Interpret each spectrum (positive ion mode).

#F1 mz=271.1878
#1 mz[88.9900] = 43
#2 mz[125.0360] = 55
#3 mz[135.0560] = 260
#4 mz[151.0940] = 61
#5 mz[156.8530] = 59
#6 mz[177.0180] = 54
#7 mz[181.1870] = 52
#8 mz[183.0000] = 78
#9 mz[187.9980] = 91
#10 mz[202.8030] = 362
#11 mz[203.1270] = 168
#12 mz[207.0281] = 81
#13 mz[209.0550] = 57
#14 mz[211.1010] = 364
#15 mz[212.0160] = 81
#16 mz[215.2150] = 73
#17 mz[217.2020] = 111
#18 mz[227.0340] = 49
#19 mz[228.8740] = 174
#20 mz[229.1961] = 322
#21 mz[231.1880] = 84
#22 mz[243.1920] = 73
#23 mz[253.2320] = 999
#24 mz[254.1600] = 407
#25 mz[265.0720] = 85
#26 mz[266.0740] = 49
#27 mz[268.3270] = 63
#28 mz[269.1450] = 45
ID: Ion formula C13H28NaO4+; adduct and structure open. Another ion of the same compound would help confirm this. Some main peaks are unassigned, so the spectrum may be mixed. Observed at 0.0 min.

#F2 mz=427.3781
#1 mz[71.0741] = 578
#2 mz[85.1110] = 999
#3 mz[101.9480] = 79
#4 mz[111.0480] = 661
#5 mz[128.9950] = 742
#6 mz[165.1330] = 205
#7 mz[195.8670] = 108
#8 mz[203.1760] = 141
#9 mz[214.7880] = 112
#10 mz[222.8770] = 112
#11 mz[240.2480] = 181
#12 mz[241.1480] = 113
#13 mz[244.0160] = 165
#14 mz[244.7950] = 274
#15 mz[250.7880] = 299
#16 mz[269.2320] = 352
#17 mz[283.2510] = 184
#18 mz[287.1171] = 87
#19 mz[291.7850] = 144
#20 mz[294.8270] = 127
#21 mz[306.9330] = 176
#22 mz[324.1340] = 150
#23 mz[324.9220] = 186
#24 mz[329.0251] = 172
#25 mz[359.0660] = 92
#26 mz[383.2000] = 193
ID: Ion formula C26H51O4+; adduct and structure open. This scan alone may not settle the call. Observed at 0.1 min.

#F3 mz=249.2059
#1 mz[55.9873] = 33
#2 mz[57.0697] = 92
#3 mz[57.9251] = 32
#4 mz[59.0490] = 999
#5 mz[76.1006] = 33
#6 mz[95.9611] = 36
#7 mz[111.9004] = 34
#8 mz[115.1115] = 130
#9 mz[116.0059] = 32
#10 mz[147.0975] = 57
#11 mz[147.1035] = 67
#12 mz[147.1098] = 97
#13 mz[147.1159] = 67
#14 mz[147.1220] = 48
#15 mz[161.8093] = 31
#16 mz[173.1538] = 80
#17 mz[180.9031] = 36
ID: Ion C13H29O4+, likely [M+H]+ of C13H28O4; structure open. This scan alone may not settle the call. (p = 0.86). Observed at 0.1 min.
Candidates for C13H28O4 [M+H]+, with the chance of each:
- Tri(propylene glycol) butyl ether, CCCCOCC(C)OCC(C)OCC(C)O 0.10
- Tripropylene glycol butyl ether, CCCCOC(CC)OC(C)COC(O)CC 0.06
- other 0.84
Peak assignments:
- 57.0697 = C4H9+
- 59.0490 = C3H7O+
- 115.1115 = C7H15O+
- 147.1159 = C11H15+
- 173.1538 = C10H21O2+ loss of C3H8O2

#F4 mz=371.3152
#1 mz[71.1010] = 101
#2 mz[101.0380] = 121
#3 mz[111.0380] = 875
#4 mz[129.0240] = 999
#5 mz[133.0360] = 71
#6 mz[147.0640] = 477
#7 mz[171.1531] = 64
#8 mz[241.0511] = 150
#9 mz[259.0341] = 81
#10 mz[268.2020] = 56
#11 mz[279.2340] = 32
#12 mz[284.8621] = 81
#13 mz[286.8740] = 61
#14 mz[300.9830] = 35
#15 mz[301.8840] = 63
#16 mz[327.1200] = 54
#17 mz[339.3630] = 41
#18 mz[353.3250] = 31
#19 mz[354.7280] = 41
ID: Ion formula C22H43O4+; adduct and structure open. This scan alone may not settle the call. Some main peaks are unassigned, so the spectrum may be mixed. Observed at 0.2 min.

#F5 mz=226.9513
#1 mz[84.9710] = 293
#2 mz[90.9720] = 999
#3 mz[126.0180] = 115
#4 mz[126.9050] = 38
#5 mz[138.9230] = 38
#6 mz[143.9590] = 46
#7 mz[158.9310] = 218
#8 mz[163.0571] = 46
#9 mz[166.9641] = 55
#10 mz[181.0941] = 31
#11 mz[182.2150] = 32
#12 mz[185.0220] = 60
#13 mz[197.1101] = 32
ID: Likely inorganic or metal-containing ion. (p = 0.65). Observed at 0.2 min.

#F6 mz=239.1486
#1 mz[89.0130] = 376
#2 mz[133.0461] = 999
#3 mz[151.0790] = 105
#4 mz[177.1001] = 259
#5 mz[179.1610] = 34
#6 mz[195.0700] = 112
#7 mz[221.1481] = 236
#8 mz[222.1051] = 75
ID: Ion formula C10H23O6+; adduct and structure open. This scan alone may not settle the call. Some main peaks are unassigned, so the spectrum may be mixed. Observed at 0.5 min.

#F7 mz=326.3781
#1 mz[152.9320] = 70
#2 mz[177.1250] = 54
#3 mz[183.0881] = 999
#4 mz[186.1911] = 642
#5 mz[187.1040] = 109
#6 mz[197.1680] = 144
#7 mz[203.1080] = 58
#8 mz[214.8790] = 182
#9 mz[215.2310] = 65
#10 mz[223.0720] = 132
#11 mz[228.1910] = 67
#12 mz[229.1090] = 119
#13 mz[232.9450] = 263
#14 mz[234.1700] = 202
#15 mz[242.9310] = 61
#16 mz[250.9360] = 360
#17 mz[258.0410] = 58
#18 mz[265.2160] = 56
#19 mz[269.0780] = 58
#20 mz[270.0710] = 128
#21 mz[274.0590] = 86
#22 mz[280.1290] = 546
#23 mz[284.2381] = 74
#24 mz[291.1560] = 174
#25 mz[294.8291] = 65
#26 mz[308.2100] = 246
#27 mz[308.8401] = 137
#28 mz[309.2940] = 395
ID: Ion formula probably C22H48N+. Some main peaks are unassigned, so the spectrum may be mixed. Observed at 0.6 min.

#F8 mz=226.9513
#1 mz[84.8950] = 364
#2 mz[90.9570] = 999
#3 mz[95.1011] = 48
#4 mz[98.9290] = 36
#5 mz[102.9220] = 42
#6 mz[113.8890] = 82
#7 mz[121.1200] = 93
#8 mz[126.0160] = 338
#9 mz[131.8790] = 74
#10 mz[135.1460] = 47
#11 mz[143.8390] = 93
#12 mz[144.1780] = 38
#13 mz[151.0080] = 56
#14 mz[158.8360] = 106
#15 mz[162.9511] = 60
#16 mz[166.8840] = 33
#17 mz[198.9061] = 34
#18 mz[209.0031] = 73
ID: Likely inorganic or metal-containing ion. (p = 0.65). Observed at 0.8 min.

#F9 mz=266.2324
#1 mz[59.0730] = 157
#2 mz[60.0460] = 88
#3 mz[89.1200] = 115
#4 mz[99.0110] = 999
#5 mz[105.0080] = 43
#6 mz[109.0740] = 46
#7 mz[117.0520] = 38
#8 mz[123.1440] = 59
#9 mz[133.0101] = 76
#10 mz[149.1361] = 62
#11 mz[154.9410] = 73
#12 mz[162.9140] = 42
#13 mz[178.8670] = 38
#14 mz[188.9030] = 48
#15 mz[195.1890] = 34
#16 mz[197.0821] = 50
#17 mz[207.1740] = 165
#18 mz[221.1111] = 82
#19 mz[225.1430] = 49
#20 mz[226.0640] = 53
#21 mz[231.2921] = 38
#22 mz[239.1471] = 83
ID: Ion formula probably C13H32NO4+. Another ion of the same compound would help confirm this. Some main peaks are unassigned, so the spectrum may be mixed. Observed at 0.9 min.

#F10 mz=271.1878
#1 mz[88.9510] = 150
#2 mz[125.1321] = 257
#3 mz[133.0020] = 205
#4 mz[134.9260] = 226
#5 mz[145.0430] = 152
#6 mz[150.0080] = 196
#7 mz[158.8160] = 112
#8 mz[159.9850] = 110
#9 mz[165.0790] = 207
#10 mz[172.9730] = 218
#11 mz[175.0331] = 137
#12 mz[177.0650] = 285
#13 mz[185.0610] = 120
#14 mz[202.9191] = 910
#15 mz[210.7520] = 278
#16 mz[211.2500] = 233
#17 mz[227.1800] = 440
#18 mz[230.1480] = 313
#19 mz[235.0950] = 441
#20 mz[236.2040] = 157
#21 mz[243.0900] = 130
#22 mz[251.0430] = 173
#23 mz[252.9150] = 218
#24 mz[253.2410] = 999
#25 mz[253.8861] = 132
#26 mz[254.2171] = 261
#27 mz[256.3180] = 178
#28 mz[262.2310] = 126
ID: Ion formula C13H28NaO4+; adduct and structure open. Another ion of the same compound would help confirm this. Some main peaks are unassigned, so the spectrum may be mixed. Observed at 1.0 min.

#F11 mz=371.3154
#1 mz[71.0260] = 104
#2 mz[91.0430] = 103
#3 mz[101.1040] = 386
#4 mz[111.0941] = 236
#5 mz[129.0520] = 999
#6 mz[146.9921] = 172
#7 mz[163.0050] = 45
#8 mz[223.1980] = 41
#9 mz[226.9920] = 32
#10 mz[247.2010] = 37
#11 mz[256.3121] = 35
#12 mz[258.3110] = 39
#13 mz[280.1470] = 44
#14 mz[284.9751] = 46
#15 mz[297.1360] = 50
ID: Ion formula C22H43O4+; adduct and structure open. This scan alone may not settle the call. Some main peaks are unassigned, so the spectrum may be mixed. Observed at 1.1 min.

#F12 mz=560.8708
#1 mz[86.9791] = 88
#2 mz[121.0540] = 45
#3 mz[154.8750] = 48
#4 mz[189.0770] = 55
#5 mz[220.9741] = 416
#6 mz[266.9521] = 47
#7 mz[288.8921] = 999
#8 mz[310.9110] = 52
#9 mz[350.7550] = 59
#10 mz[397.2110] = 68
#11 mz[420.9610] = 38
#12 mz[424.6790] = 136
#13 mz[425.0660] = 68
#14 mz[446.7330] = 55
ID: Likely inorganic or metal-containing ion. (p = 0.65). Observed at 1.1 min.

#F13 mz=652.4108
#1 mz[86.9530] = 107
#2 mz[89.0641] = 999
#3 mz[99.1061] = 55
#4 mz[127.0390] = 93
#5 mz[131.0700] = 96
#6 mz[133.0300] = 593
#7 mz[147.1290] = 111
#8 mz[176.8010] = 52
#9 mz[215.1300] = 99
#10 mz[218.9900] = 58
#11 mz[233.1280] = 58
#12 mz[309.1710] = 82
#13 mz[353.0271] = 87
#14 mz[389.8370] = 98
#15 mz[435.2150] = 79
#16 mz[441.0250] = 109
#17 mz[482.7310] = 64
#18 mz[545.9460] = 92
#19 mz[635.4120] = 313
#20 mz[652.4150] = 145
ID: By mass alone: 131.0700 C6H11O3+, 127.0390 C6H7O3+. No formula scored well. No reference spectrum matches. Observed at 1.3 min.

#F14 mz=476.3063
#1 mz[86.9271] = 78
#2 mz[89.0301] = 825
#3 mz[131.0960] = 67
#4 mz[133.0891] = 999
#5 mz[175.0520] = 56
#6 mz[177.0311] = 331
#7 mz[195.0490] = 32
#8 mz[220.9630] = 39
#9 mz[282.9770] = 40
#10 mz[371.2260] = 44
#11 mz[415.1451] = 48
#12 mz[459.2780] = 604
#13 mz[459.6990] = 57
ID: Ion formula probably C20H46NO11+. (p = 0.75). Observed at 1.4 min.
Peak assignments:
- 371.2260 = C16H35O9+
- 459.2780 = C20H43O11+ loss of NH3

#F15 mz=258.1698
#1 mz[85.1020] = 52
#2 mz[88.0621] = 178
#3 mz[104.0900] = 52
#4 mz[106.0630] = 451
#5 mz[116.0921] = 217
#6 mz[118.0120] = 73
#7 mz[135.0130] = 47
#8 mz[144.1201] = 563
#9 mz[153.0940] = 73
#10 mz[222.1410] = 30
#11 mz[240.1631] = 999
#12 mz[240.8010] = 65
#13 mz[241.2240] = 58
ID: Ion formula probably C13H24NO4+. Observed at 1.4 min.

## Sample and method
Organism or sample type: Komagataella phaffii
MS platform: Orbitrap ID-X
Study design: Lipidomics of the yeast Komagataella phaffii by reverse-phase LC-MS/MS and MSn on an Orbitrap ID-X. The data set serves lipid annotation using MS3 fragmentation; no experimental groups are compared.
Run details: material: yeast cells; method: reverse phase, positive mode, MSn (MS3) on Orbitrap ID-X
Dataset: Komagataella phaffii lipids RP IDX
